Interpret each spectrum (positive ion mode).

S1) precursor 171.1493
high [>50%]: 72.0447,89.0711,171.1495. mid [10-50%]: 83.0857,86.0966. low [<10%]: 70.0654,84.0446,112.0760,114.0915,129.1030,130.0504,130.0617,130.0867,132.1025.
Ion C9H19N2O+, likely [M+H]+ of C9H18N2O; structure open. Estimated probability 0.90. Observed at 405 s.
Candidates for C9H18N2O [M+H]+, with the chance of each: 3-Cyclohexyl-1,1-dimethylurea, CN(C)C(=O)NC1CCCCC1 (45%) | not listed (55%)
Peak assignments: 171.1495 C9H19N2O+ precursor | 129.1030 C6H13N2O+ (loss of C3H6) | 114.0915 C6H12NO+ (loss of C3H7N) | 112.0760 C6H10NO+ (loss of C3H9N) | 89.0711 C3H9N2O+ (loss of C6H10) | 86.0966 C5H12N+ (loss of C4H7NO) | 84.0446 C4H6NO+ (loss of C5H13N) | 83.0857 C6H11+ (loss of C3H8N2O) | 72.0447 C3H6NO+ (loss of C6H13N) | 70.0654 C4H8N+

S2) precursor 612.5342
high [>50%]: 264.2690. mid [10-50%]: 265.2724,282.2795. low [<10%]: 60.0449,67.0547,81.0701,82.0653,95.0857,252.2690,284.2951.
Candidate ion formulas, none certain: C40H70NO3+, score 0.83. Top candidate: [M+H]+ of C40H69NO3. Assuming C40H70NO3+: fragments: 284.2951 C18H38NO+, 282.2795 C18H36NO+, 264.2690 C18H34N+, 252.2690 C17H34N+, 95.0857 C7H11+, 82.0653 C5H8N+, 81.0701 C6H9+, 67.0547 C5H7+, 60.0449 C2H6NO+. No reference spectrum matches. Observed at 406 s.

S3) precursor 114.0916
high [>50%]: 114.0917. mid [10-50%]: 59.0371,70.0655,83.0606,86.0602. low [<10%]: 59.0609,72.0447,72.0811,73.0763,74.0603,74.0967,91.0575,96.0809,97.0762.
Ion C6H12NO+, likely [M+H]+ of C6H11NO; structure open. Estimated probability 0.76. Observed at 406 s.
Candidates for C6H11NO [M+H]+, with the chance of each: Caprolactam, OC1=NCCCCC1 (48%) | 3-iminohexan-2-one, CCCC(=N)C(C)=O (6%) | not listed (46%)
Peak assignments: 114.0917 C6H12NO+ precursor | 96.0809 C6H10N+ (loss of H2O) | 86.0602 C4H8NO+ (loss of C2H4) | 74.0603 C3H8NO+ (loss of C3H4) | 72.0811 C4H10N+ (loss of C2H2O) | 72.0447 C3H6NO+ (loss of C3H6) | 70.0655 C4H8N+ (loss of C2H4O)

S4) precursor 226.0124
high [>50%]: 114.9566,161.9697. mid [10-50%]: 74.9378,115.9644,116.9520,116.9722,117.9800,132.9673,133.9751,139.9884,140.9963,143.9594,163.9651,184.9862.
Likely inorganic or metal-containing ion. Estimated probability 0.80. Observed at 407 s.

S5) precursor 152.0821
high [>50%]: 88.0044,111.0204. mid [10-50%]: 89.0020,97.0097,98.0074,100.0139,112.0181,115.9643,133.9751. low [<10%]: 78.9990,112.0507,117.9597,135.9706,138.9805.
Tentative composition C7H10N3O+. This scan alone may not settle the call. Much of the strong signal is not assigned to this ion. Observed at 408 s.

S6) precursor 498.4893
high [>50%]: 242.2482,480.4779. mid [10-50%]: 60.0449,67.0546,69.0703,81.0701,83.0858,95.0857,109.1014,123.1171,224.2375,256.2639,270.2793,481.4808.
Probably Cer 31:0;O2, C31H63NO3, as [M+H]+. Estimated probability 0.77. Observed at 408 s.
Peak assignments: 480.4779 C31H62NO2+ (loss of H2O) | 270.2793 C17H36NO+ | 256.2639 C16H34NO+ | 242.2482 C15H32NO+ | 224.2375 C15H30N+ | 123.1171 C9H15+ | 109.1014 C8H13+ | 95.0857 C7H11+ | 83.0858 C6H11+ | 81.0701 C6H9+ | 69.0703 C5H9+ | 67.0546 C5H7+ | 60.0449 C2H6NO+

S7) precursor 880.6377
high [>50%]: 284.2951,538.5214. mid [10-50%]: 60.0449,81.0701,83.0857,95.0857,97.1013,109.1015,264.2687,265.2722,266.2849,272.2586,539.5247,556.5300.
Mass differences fit C12H20O10 to 556.5300. Fragments with one fitting formula: 109.1015 C8H13+, 97.1013 C7H13+, 95.0857 C7H11+, 83.0857 C6H11+, 81.0701 C6H9+, 60.0449 C2H6NO+. Formula: undetermined. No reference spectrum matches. Observed at 408 s.

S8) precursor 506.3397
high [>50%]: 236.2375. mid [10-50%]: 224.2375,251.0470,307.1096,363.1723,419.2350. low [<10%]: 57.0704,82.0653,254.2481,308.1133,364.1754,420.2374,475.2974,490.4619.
Candidate ion formulas, none certain: C29H49NO4P+, score 0.75. Assuming C29H49NO4P+: assigned ions: 475.2974 C28H44O4P+, 419.2350 C24H36O4P+, 363.1723 C20H28O4P+, 307.1096 C16H20O4P+, 254.2481 C16H32NO+, 251.0470 C12H12O4P+, 236.2375 C16H30N+, 224.2375 C15H30N+, 82.0653 C5H8N+, 57.0704 C4H9+. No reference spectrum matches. Observed at 408 s.

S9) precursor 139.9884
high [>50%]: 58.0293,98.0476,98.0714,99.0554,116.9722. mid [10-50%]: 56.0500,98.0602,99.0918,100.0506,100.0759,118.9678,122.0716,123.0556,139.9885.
Formula: undetermined. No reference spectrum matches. Observed at 409 s.

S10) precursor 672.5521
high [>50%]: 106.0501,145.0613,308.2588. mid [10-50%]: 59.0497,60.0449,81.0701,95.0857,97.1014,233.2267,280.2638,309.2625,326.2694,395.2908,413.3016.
[M+NH4]+ of C37H70N2O7; a weak lead is CC(C)CCCCCCCCCCCC(=O)OC(CCCCCCCCCCCC(C)C)CC(=O)NCC(=O)NC(CO)C(=O)O or something close to it. Class: Carboxylic acids and derivatives. Estimated probability 0.52. Observed at 409 s.
Candidates for C37H70N2O7 [M+NH4]+, with the chance of each: CC(C)CCCCCCCCCCCC(=O)OC(CCCCCCCCCCCC(C)C)CC(=O)NCC(=O)NC(CO)C(=O)O (20%) | not listed (80%)
Peak assignments: 413.3016 C22H41N2O5+ | 326.2694 C19H36NO3+ | 308.2588 C19H34NO2+ | 280.2638 C18H34NO+ | 233.2267 C17H29+ | 145.0613 C5H9N2O3+ | 106.0501 C3H8NO3+ | 97.1014 C7H13+ | 95.0857 C7H11+ | 81.0701 C6H9+ | 60.0449 C2H6NO+ | 59.0497 C3H7O+

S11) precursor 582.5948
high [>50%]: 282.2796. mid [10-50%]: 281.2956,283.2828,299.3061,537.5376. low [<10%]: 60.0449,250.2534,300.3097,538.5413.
[M+NH4]+ of C36H72N2O2; probably N-[2-(hexadecanoylamino)ethyl]octadecanamide, CCCCCCCCCCCCCCCCCC(=O)NCCNC(=O)CCCCCCCCCCCCCCC or a near isomer. Estimated probability 0.70. Observed at 410 s.
Candidates for C36H72N2O2 [M+NH4]+, with the chance of each: N-[2-(hexadecanoylamino)ethyl]octadecanamide, CCCCCCCCCCCCCCCCCC(=O)NCCNC(=O)CCCCCCCCCCCCCCC (70%) | not listed (30%)
Peak assignments: 537.5376 C34H69N2O2+ (loss of C2H7N) | 299.3061 C18H39N2O+ | 282.2796 C18H36NO+ | 281.2956 C18H37N2+ | 250.2534 C17H32N+ | 60.0449 C2H6NO+

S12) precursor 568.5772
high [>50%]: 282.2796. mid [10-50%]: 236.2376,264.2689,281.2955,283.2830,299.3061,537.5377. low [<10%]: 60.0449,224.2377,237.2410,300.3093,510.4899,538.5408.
[M+NH4]+ of C35H70N2O2; a weak lead is N-[2-(hexadecanoylamino)ethyl]heptadecanamide, CCCCCCCCCCCCCCCCC(=O)NCCNC(=O)CCCCCCCCCCCCCCC or something close to it. This scan alone may not settle the call. Estimated probability 0.55. Observed at 411 s.
Candidates for C35H70N2O2 [M+NH4]+, with the chance of each: N-[2-(hexadecanoylamino)ethyl]heptadecanamide, CCCCCCCCCCCCCCCCC(=O)NCCNC(=O)CCCCCCCCCCCCCCC (55%) | not listed (45%)
Peak assignments: 537.5377 C34H69N2O2+ (loss of CH5N) | 299.3061 C18H39N2O+ | 282.2796 C18H36NO+ | 281.2955 C18H37N2+ | 264.2689 C18H34N+ | 236.2376 C16H30N+ | 224.2377 C15H30N+ | 60.0449 C2H6NO+

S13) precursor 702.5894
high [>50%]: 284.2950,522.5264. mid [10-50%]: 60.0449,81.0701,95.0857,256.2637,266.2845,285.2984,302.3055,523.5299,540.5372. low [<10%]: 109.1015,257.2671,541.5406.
Ion C40H80NO8+, likely [M+H]+ of C40H79NO8; structure open. This scan alone may not settle the call. Estimated probability 0.85. Observed at 411 s.
Peak assignments: 540.5372 C34H70NO3+ | 522.5264 C34H68NO2+ | 302.3055 C18H40NO2+ | 284.2950 C18H38NO+ | 266.2845 C18H36N+ | 256.2637 C16H34NO+ | 109.1015 C8H13+ | 95.0857 C7H11+ | 81.0701 C6H9+ | 60.0449 C2H6NO+

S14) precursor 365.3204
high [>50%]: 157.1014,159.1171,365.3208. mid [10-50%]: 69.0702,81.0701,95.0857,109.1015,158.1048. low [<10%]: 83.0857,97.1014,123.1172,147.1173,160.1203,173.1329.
Tentative composition C27H41+. Estimated probability 0.78. Observed at 412 s.
Peak assignments: 365.3208 C27H41+ precursor | 173.1329 C13H17+ | 159.1171 C12H15+ | 157.1014 C12H13+ | 147.1173 C11H15+ | 123.1172 C9H15+ | 109.1015 C8H13+ | 97.1014 C7H13+ | 95.0857 C7H11+ | 83.0857 C6H11+ | 81.0701 C6H9+ | 69.0702 C5H9+

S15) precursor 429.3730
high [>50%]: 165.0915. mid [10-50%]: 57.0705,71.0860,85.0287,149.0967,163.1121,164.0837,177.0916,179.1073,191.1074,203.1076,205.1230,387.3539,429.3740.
Ion C29H49O2+, likely [M+H]+ of C29H48O2; structure open. Estimated probability 0.73. Observed at 413 s.
Candidates, with the chance of each: Cc1c(C)c2c(c(C)c1O)CCC(C)(C=CCC(C)CCCC(C)CCCC(C)C)O2 as [M+H]+ (29%) | Cc1c(C)c2c(c(C)c1O)CCC(C)(CCCC(C)CCCC(C)CCCC(C)(C)O)O2 as [M+H-H2O]+ (11%) | not listed (60%)
Peak assignments: 429.3740 C29H49O2+ precursor | 205.1230 C13H17O2+ | 203.1076 C13H15O2+ | 191.1074 C12H15O2+ | 179.1073 C11H15O2+ | 177.0916 C11H13O2+ | 165.0915 C10H13O2+ | 164.0837 C10H12O2+• | 163.1121 C11H15O+ | 149.0967 C10H13O+ | 85.0287 C4H5O2+ | 71.0860 C5H11+ | 57.0705 C4H9+

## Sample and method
Source: Mus musculus
Acquired on: Q-Exactive
Study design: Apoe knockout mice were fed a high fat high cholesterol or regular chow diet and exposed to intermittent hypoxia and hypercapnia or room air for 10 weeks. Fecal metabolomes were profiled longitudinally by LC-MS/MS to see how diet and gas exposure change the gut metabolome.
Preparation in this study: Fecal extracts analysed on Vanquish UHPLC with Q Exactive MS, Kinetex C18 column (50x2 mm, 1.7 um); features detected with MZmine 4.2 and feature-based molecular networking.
Genotype: Apoe knockout
Material: feces
Study: ApoEKO IHC mousegut
Repository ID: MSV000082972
